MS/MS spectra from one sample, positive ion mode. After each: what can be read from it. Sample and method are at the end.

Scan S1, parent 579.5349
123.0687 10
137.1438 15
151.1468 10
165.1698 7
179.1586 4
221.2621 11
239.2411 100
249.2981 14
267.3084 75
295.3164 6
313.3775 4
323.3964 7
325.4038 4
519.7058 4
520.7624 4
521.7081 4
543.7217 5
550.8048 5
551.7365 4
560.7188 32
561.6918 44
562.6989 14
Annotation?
Ion formula C37H71O4+; adduct and structure open. This scan alone may not settle the call. Elutes at 63.0 min.

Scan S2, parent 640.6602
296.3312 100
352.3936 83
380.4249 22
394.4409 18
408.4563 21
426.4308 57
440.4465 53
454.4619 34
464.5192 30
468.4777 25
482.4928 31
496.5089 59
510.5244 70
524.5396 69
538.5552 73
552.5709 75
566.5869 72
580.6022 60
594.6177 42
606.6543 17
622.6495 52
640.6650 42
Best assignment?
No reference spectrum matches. Candidate ion formulas, none certain: C41H86NO3+ 0.84. If right, neutral C41H85NO3, [M+H]+. Under C41H86NO3+: assigned ions: 622.6495 C41H84NO2+, 594.6177 C39H80NO2+, 580.6022 C38H78NO2+, 566.5869 C37H76NO2+, 552.5709 C36H74NO2+, 538.5552 C35H72NO2+, 524.5396 C34H70NO2+, 510.5244 C33H68NO2+, 496.5089 C32H66NO2+, 482.4928 C31H64NO2+, 468.4777 C30H62NO2+, 464.5192 C32H66N+, 454.4619 C29H60NO2+, 440.4465 C28H58NO2+, 426.4308 C27H56NO2+, 408.4563 C28H58N+, 394.4409 C27H56N+, 380.4249 C26H54N+, 352.3936 C24H50N+, 296.3312 C20H42N+. Precursor loses H2O to 622.6495, C2H6O to 594.6177. Elutes at 63.0 min.

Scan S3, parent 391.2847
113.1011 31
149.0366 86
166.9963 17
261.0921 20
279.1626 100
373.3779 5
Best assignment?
Ion formula probably C24H39O4+. This scan alone may not settle the call. Much of the strong signal is not assigned to this ion. Elutes at 63.1 min.

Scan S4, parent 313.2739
95.0857 36 C7H11+
97.1013 10 C7H13+
103.0754 5 C5H11O2+
109.1012 22 C8H13+
111.1169 2 C8H15+
117.0911 3 C6H13O2+
123.1169 10 C9H15+
131.1067 1
135.1171 1 C10H15+
137.1324 4 C10H17+
139.1118 1
145.1216 1
149.1326 1
151.1482 2 C11H19+
159.1375 1
165.1643 1
173.1539 1
187.1693 1
221.2265 1
239.2367 5 C16H31O+
257.2472 19 C16H33O2+
313.2738 100 precursor
Identity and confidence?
Probably MG 16:0, C19H38O4, as [M+H-H2O]+. Elutes at 63.1 min.

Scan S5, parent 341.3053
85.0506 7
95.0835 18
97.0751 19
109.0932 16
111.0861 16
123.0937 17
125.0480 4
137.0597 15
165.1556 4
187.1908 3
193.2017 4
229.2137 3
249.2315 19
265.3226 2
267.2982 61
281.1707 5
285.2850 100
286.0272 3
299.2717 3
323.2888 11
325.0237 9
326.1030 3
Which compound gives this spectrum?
Ion formula C21H41O3+; adduct and structure open. This scan alone may not settle the call. Much of the strong signal is not assigned to this ion. Elutes at 63.1 min.

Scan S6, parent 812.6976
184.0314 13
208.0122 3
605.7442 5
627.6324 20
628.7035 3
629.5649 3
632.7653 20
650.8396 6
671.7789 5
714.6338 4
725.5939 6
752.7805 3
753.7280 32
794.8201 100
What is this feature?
Ion formula probably C48H94NO8+. This scan alone may not settle the call. Much of the strong signal is not assigned to this ion. Elutes at 63.2 min.

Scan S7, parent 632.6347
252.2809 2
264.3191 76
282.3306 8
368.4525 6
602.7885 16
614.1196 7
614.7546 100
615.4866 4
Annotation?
Ion formula C42H82NO2+; adduct and structure open. This scan alone may not settle the call. Much of the strong signal is not assigned to this ion. Elutes at 63.2 min.

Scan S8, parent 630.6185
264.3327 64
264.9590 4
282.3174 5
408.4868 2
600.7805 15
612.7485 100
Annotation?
Ion formula C42H80NO2+; adduct and structure open. This scan alone may not settle the call. Much of the strong signal is not assigned to this ion. Elutes at 63.4 min.

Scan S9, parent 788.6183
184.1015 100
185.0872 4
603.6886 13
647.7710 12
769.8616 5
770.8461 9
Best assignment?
Ion formula probably C44H87NO8P+. This scan alone may not settle the call. Elutes at 63.4 min.

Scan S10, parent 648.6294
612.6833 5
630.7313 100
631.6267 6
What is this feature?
Ion formula probably C42H82NO3+. This scan alone may not settle the call. Much of the strong signal is not assigned to this ion. Elutes at 63.5 min.

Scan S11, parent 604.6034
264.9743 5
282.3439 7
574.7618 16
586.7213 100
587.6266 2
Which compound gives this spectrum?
Ion formula C40H78NO2+; adduct and structure open. This scan alone may not settle the call. Much of the strong signal is not assigned to this ion. Elutes at 63.5 min.

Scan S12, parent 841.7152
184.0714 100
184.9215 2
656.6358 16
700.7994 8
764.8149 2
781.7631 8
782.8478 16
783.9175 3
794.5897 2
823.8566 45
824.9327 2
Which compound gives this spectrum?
Ion formula C49H98N2O6P+; adduct and structure open. Elutes at 63.5 min.

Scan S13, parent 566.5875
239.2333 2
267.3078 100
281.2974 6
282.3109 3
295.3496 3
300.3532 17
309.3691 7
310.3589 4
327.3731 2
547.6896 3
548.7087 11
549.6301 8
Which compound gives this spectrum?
Ion formula probably C37H76NO2+. This scan alone may not settle the call. Much of the strong signal is not assigned to this ion. Elutes at 63.5 min.

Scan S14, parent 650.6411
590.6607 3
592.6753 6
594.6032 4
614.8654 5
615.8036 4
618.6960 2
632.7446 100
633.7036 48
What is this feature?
Ion formula probably C42H84NO3+. This scan alone may not settle the call. Much of the strong signal is not assigned to this ion. Elutes at 63.6 min.

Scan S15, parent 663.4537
439.2032 13 C26H32O4P+
495.2652 100 C30H40O4P+
551.3282 75 C34H48O4P+
607.3907 23 C38H56O4P+
663.4563 3 precursor
Which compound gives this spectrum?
Likely Tris(2,4-di-tert-butylphenyl)phosphate, CC(C)(C)c1ccc(OP(=O)(Oc2ccc(C(C)(C)C)cc2C(C)(C)C)Oc2ccc(C(C)(C)C)cc2C(C)(C)C)c(C(C)(C)C)c1 or a close isomer (C42H63O4P, [M+H]+). Likely class: Organic phosphoric acids and derivatives. Elutes at 63.6 min.
Candidates for C42H63O4P [M+H]+, with the chance of each: Tris(2,4-di-tert-butylphenyl)phosphate, CC(C)(C)c1ccc(OP(=O)(Oc2ccc(C(C)(C)C)cc2C(C)(C)C)Oc2ccc(C(C)(C)C)cc2C(C)(C)C)c(C(C)(C)C)c1 (0.40); tris(3,5-ditert-butylphenyl) phosphate, CC(C)(C)c1cc(OP(=O)(Oc2cc(C(C)(C)C)cc(C(C)(C)C)c2)Oc2cc(C(C)(C)C)cc(C(C)(C)C)c2)cc(C(C)(C)C)c1 (0.04); other (0.56)

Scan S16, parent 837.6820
146.9817 13 C2H5NaO4P+
184.0732 5
614.6228 2
632.6329 3
654.6153 100
778.6075 45 C44H86NNaO6P+
837.6827 6 precursor
Annotation?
Probably SM 42:1;O2, C47H95N2O6P, as [M+Na]+. Elutes at 63.7 min.

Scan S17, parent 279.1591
149.0231 100 C8H5O3+
What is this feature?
Tentatively Dibutyl phthalate, CCCCOC(=O)c1ccccc1C(=O)OCCCC or a related isomer (C16H22O4, [M+H]+). Likely class: Benzene and substituted derivatives. Elutes at 63.7 min.
Candidates for C16H22O4 [M+H]+, with the chance of each: Dibutyl phthalate, CCCCOC(=O)c1ccccc1C(=O)OCCCC (0.52); Diisobutyl phthalate, CC(C)COC(=O)c1ccccc1C(=O)OCC(C)C (0.07); MEHP, CCCCC(CC)COC(=O)c1ccccc1C(=O)O (0.05); other (0.36)

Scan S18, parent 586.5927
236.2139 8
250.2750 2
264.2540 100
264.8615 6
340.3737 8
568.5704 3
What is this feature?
Ion formula probably C40H76NO+. This scan alone may not settle the call. Much of the strong signal is not assigned to this ion. Elutes at 63.8 min.

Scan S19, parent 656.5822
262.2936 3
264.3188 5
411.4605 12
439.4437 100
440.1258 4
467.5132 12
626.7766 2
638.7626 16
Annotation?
Ion formula probably C39H78NO6+. This scan alone may not settle the call. Much of the strong signal is not assigned to this ion. Elutes at 63.9 min.

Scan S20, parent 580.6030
95.0855 100 C7H11+
97.1011 56 C7H13+
109.1011 84 C8H13+
111.1166 22 C8H15+
123.1168 54 C9H15+
137.1322 23 C10H17+
225.2207 33 C15H29O+
239.2364 27 C16H31O+
253.2522 15 C17H33O+
267.2681 33 C18H35O+
268.2995 17 C18H38N+
281.2829 18 C19H37O+
284.2945 23 C18H38NO+
285.2981 19
295.2984 14 C20H39O+
296.3311 32 C20H42N+
312.3253 33 C20H42NO+
313.3208 57
314.3236 27
323.3299 34 C22H43O+
324.3624 20 C22H46N+
562.5850 58
What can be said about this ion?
Ion C38H78NO2+, likely [M+H]+ of C38H77NO2; structure open. This scan alone may not settle the call. Elutes at 64.1 min.

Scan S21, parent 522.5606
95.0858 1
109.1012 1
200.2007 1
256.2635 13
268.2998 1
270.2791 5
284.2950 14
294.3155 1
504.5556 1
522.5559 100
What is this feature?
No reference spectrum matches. Candidate ion formulas, none certain: C35H72NO+ 0.83. If right, neutral C35H71NO, [M+H]+. Under C35H72NO+: peaks explained: 294.3155 C20H40N+, 284.2950 C18H38NO+, 270.2791 C17H36NO+, 268.2998 C18H38N+, 256.2635 C16H34NO+, 200.2007 C12H26NO+. Elutes at 64.1 min.

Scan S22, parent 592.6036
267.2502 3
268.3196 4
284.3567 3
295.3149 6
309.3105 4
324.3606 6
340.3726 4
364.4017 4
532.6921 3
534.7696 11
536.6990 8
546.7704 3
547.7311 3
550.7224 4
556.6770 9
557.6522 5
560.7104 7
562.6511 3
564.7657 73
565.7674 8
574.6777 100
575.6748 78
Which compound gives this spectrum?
Ion formula C39H78NO2+; adduct and structure open. This scan alone may not settle the call. Elutes at 64.2 min.

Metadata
Species: Homo sapiens
MS platform: LTQ Orbitrap Velos
Treatment: mock infection (control)
Material: primary lung fibroblasts
Time: 12 h
Method: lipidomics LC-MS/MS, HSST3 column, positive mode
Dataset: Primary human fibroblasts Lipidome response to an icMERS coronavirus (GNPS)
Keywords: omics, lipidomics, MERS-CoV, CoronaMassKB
